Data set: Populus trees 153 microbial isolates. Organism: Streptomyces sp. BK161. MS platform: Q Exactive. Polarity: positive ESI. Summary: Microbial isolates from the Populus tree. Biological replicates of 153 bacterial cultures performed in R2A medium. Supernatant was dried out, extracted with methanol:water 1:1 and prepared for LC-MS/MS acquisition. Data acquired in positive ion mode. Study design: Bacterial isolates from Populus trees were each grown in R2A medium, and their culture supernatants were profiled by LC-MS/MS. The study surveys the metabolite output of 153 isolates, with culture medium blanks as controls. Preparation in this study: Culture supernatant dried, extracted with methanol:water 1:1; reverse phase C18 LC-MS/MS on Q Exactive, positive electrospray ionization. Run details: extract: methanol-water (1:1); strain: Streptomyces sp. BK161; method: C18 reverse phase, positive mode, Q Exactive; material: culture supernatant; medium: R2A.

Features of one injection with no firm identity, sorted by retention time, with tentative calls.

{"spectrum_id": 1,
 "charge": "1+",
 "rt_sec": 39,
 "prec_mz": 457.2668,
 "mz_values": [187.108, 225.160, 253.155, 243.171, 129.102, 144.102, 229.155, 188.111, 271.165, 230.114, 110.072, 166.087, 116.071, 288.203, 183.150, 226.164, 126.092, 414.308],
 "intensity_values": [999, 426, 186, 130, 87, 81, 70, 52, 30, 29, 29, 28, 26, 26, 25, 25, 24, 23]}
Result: Fragments with one fitting formula: 144.102 C7H14NO2+. No confident formula. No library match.

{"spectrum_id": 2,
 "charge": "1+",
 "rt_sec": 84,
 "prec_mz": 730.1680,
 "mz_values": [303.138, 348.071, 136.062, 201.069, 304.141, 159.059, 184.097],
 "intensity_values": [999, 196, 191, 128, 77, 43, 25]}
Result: Fragment formulas: 159.059 C6H11N2OS+, 136.062 C5H6N5+. Likely 3'-dephospho-acetyl-coenzyme A, CC(=O)SCCNC(=O)CCNC(=O)C(O)C(C)(C)COP(=O)(O)OP(=O)(O)OCC1OC(n2cnc3c(N)ncnc32)C(O)C1O (C23H37N7O14P2S, [M+H]+). Likely class: Fatty Acyls. (p = 0.72).
Ranked candidates for C23H37N7O14P2S [M+H]+: 3'-dephospho-acetyl-coenzyme A, CC(=O)SCCNC(=O)CCNC(=O)C(O)C(C)(C)COP(=O)(O)OP(=O)(O)OCC1OC(n2cnc3c(N)ncnc32)C(O)C1O 72%; none of these 28%

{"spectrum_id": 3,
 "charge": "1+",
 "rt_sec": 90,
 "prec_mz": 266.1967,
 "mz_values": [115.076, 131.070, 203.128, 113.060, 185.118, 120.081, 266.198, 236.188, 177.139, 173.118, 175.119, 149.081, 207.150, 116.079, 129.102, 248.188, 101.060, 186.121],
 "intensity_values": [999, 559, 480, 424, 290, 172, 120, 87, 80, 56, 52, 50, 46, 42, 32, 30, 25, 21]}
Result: Assigned ions: 203.128 C10H19O4+, 131.070 C6H11O3+, 115.076 C6H11O2+, 113.060 C6H9O2+. Tentative composition C12H28NO5+. (p = 0.68)

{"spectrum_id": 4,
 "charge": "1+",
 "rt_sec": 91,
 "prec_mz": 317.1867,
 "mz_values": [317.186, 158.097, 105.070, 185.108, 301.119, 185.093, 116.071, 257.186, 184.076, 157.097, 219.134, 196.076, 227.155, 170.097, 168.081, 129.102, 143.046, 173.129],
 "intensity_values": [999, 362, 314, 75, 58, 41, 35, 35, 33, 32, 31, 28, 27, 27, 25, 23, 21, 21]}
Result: Ranked ion formulas (unconfirmed): C18H25N2O3+ 0.82. Top candidate: [M+H]+ of C18H24N2O3. Assuming C18H25N2O3+: main product ions: 158.097 C11H12N+, 105.070 C8H9+. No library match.

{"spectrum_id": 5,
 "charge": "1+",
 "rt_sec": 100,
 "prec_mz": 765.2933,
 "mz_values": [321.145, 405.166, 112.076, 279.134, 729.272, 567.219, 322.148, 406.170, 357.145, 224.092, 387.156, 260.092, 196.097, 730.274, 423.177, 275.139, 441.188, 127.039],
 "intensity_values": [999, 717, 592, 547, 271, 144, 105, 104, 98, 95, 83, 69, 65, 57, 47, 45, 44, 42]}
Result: Precursor loses 2 H2O to 729.272. Fragments with one fitting formula: 112.076 C6H10NO+. No confident formula. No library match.

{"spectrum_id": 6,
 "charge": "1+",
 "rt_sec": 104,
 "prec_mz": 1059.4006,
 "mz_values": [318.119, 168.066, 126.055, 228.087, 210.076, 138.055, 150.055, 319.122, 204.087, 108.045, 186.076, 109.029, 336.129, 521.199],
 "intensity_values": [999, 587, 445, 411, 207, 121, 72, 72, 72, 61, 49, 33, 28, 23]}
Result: Fragments with one fitting formula: 168.066 C8H10NO3+, 138.055 C7H8NO2+, 126.055 C6H8NO2+, 108.045 C6H6NO+. No confident formula. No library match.

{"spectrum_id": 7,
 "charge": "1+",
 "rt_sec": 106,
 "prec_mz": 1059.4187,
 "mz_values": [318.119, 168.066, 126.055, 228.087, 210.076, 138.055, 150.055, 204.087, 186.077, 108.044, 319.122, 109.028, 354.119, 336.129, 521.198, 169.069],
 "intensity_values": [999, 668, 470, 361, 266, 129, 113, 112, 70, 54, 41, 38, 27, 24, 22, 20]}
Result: Fragments with one fitting formula: 168.066 C8H10NO3+, 138.055 C7H8NO2+, 126.055 C6H8NO2+, 108.044 C6H6NO+. No confident formula. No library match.

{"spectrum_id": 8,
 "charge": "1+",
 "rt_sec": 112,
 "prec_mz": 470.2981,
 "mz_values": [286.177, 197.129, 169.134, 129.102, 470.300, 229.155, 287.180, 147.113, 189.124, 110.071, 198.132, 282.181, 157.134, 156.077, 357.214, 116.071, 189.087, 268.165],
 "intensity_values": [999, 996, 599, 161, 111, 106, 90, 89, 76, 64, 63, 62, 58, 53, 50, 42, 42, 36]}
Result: Fragments: 286.177 C13H24N3O4+, 197.129 C10H17N2O2+. Likely formula C22H39N5O6 ([M+H]+, ion C22H40N5O6+). (p = 0.84)

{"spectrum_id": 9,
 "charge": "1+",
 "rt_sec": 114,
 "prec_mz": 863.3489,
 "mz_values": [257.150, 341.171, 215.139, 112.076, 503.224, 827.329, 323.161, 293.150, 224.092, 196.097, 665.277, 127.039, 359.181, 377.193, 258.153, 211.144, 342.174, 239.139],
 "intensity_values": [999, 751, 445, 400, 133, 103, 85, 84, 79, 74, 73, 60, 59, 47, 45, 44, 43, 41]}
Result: Precursor loses 2 H2O to 827.329. Fragments with one fitting formula: 127.039 C6H7O3+, 112.076 C6H10NO+. No confident formula. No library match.

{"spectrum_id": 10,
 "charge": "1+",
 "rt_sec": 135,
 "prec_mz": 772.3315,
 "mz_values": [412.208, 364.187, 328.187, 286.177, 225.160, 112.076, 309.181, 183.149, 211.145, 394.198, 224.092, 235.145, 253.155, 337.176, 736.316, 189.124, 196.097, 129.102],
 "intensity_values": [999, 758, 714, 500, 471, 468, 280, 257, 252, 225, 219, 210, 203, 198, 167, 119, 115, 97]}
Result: Fragments with one fitting formula: 112.076 C6H10NO+. No confident formula. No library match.

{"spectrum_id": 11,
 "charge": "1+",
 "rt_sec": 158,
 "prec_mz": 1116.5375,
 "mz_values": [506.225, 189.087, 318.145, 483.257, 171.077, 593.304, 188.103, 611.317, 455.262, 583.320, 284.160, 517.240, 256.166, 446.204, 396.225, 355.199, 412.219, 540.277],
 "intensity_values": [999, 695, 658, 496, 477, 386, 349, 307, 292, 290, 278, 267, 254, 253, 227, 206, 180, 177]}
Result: Fragments with one fitting formula: 171.077 C7H11N2O3+. No confident formula. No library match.

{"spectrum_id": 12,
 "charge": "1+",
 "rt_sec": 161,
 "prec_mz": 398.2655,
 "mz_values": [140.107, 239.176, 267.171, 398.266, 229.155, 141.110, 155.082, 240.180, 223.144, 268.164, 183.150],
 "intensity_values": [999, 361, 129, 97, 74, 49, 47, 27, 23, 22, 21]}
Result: Fragment formulas: 267.171 C14H23N2O3+, 239.176 C13H23N2O2+, 229.155 C11H21N2O3+, 140.107 C8H14NO+. Likely formula C20H35N3O5 ([M+H]+, ion C20H36N3O5+). (p = 0.75)

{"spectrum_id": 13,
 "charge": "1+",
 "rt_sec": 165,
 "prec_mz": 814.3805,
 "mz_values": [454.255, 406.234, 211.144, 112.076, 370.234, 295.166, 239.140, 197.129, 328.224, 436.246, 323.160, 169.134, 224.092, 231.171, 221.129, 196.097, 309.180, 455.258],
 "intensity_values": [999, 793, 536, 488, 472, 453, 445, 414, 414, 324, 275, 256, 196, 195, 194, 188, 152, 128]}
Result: Fragments with one fitting formula: 169.134 C9H17N2O+, 112.076 C6H10NO+. No confident formula. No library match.

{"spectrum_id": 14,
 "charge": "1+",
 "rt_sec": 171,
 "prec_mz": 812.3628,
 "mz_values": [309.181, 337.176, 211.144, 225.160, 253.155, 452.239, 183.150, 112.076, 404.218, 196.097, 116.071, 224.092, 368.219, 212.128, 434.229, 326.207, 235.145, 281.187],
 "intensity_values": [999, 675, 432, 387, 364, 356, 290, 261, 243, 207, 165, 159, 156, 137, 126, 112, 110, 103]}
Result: Fragments with one fitting formula: 116.071 C5H10NO2+, 112.076 C6H10NO+. No confident formula. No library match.

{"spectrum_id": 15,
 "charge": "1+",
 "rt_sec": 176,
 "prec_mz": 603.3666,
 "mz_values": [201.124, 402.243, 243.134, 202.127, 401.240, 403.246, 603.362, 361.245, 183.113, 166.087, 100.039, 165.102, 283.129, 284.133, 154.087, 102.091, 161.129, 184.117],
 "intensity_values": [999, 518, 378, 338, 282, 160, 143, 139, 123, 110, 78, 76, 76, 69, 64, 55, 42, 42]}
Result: Fragments with one fitting formula: 165.102 C9H13N2O+, 154.087 C8H12NO2+, 102.091 C5H12NO+, 100.039 C4H6NO2+. No confident formula. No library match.

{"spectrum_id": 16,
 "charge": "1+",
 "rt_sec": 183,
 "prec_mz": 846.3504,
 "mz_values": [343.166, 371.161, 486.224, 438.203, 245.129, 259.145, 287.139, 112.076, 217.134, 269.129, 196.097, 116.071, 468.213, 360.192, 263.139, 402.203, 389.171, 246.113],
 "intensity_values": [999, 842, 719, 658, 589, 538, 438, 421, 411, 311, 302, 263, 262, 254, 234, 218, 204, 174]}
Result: Fragments with one fitting formula: 116.071 C5H10NO2+, 112.076 C6H10NO+. No confident formula. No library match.

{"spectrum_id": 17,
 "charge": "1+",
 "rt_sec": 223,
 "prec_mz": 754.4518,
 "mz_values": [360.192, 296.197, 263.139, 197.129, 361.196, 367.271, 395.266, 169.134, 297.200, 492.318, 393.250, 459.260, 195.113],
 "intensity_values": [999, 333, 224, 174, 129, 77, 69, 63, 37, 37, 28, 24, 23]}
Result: Fragments: 367.271 C19H35N4O3+, 296.197 C15H26N3O3+, 263.139 C14H19N2O3+, 197.129 C10H17N2O2+, 169.134 C9H17N2O+. Likely formula C39H59N7O8 ([M+H]+, ion C39H60N7O8+). Likely class: Polypeptides. (p = 0.88).
Ranked candidates for C39H59N7O8 [M+H]+: CC(C)C(N)C(=O)N1CCCC1C(=O)NC(C(=O)NC(C(=O)N1CCCC1C(=O)N1CCCC1C(=O)NC(Cc1ccccc1)C(=O)O)C(C)C)C(C)C (in silico) 12%; none of these 88%
